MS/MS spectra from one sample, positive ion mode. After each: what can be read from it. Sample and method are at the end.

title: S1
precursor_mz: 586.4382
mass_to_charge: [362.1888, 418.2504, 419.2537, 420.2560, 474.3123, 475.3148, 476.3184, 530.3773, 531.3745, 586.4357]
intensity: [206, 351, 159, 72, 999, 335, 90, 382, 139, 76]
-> C36H61NO3P+; most likely C36H60NO3P as [M+H]+. No structure assigned. Confidence 0.80. Retention 7.3 min.
Chance of each structure for C36H60NO3P [M+H]+: CCCCN(CCCC)P(=O)(Oc1ccc(C(C)(C)C)cc1C(C)(C)C)Oc1ccc(C(C)(C)C)cc1C(C)(C)C (in silico) 0.11; CC(C)(C)c1cc(C(C)(C)C)c(OP(N)(=O)Oc2c(C(C)(C)C)cc(C(C)(C)C)cc2C(C)(C)C)c(C(C)(C)C)c1 (in silico) 0.03; none of these 0.86
Assigned peaks: 362.1888 = C20H29NO3P+; 418.2504 = C24H37NO3P+ (C12H24 lost); 474.3123 = C28H45NO3P+ (C8H16 lost); 530.3773 = C32H53NO3P+ (C4H8 lost); 586.4357 = precursor

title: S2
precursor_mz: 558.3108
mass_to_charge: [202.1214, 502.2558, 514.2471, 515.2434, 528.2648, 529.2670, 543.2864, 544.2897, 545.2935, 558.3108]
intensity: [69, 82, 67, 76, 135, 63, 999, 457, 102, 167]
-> Ion formula probably C37H40N3O2+. Confidence 0.61. Retention 7.1 min.
Assigned peaks: 202.1214 = C13H16NO+; 514.2471 = C34H32N3O2+ (C3H8 lost); 528.2648 = C35H34N3O2+ (C2H6 lost); 543.2864 = C36H37N3O2+•; 558.3108 = precursor

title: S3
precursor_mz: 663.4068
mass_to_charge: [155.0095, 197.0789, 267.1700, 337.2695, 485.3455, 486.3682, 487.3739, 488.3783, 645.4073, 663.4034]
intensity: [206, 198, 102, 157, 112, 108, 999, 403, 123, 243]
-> Ion formula probably C35H60NaO10+. Confidence 0.80. Retention 3.2 min.
Assigned peaks: 197.0789 = C8H14NaO4+; 337.2695 = C19H38NaO3+; 487.3739 = C29H52NaO4+ (C6H8O6 lost); 663.4034 = precursor

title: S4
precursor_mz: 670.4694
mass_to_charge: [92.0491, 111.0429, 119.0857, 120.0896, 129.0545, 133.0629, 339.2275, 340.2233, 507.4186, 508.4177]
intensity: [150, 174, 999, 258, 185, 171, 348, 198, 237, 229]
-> Ion formula probably C40H64NO7+. A better scan would help confirm this. Confidence 0.72. Retention 7.5 min.
Assigned peaks: 92.0491 = C6H6N+; 119.0857 = C9H11+; 129.0545 = C6H9O3+; 340.2233 = C19H32O5+•; 507.4186 = C35H55O2+ (C5H9NO5 lost)

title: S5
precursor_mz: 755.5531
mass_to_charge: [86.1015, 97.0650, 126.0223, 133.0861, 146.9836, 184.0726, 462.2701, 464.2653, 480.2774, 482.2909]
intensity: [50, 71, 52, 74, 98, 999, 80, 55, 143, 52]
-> Fragments with one fitting formula: 133.0861 C6H13O3+, 97.0650 C6H9O+. Retention 7.0 min.

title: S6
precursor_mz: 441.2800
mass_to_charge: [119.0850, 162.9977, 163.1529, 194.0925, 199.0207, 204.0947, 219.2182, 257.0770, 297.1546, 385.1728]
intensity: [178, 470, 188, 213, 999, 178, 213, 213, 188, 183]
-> Fragments with one fitting formula: 119.0850 C9H11+. Retention 4.1 min.

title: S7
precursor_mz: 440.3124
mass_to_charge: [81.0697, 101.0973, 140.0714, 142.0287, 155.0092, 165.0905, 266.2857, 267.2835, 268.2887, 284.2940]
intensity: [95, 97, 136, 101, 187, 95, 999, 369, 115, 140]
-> Ion formula probably C21H47NO6P+. Retention 3.7 min.

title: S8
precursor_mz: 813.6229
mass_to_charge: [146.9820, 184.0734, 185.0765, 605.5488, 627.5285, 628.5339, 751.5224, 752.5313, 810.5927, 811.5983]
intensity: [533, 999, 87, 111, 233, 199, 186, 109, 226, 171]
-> Ion formula probably C46H87NO8P+. The selected precursor is its M+1 isotope peak. Confidence 0.53. Retention 6.1 min.

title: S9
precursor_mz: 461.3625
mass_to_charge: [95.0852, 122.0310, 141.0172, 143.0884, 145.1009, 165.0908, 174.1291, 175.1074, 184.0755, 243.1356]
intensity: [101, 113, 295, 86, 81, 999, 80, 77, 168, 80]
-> [M+H]+ of C29H48O4; a weak lead is 13'-carboxy-alpha-tocopherol, Cc1c(C)c2c(c(C)c1O)CCC(C)(CCCC(C)CCCC(C)CCCC(C)C(=O)O)O2 or something close to it. Class: Prenol lipids. Confidence 0.54. Retention 3.2 min.
Chance of each structure for C29H48O4 [M+H]+: 13'-carboxy-alpha-tocopherol, Cc1c(C)c2c(c(C)c1O)CCC(C)(CCCC(C)CCCC(C)CCCC(C)C(=O)O)O2 0.54; none of these 0.46
Assigned peaks: 95.0852 = C7H11+; 141.0172 = C6H5O4+; 145.1009 = C11H13+; 165.0908 = C10H13O2+

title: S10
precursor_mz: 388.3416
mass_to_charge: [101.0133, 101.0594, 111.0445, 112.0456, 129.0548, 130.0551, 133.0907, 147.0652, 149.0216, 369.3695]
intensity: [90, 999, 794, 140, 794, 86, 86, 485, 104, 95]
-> Tentatively Di(2-ethylhexyl) adipate, CCCCC(CC)COC(=O)CCCCC(=O)OCC(CC)CCCC (C22H42O4, [M+NH4]+). Class: Fatty Acyls. Confidence 0.60. Retention 6.9 min.
Chance of each structure for C22H42O4 [M+NH4]+: Di(2-ethylhexyl) adipate, CCCCC(CC)COC(=O)CCCCC(=O)OCC(CC)CCCC 0.60; Dioctyl adipate, CCCCCCCCOC(=O)CCCCC(=O)OCCCCCCCC 0.16; dioctan-2-yl hexanedioate, CCCCCCC(C)OC(=O)CCCCC(=O)OC(C)CCCCCC 0.04; none of these 0.20
Assigned peaks: 101.0594 = C5H9O2+; 111.0445 = C6H7O2+; 129.0548 = C6H9O3+; 147.0652 = C6H11O4+

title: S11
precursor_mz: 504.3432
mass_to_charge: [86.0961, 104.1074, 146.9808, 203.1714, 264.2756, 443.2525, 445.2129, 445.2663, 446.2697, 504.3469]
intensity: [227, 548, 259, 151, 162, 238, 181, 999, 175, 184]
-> Tentatively the lipid LPC O-16:0 (C24H52NO6P, [M+Na]+). Confidence 0.59. Retention 3.8 min.
Assigned peaks: 86.0961 = C5H12N+; 104.1074 = C5H14NO+; 146.9808 = C2H5NaO4P+; 445.2663 = C21H43NaO6P+ (C3H9N lost); 504.3469 = precursor

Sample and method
Species: Mus musculus
Acquired on: impact
Genotype: ApoE knockout
Material: feces
Data set: ApoE-Knockout Mice Hypoxia Antibiotics
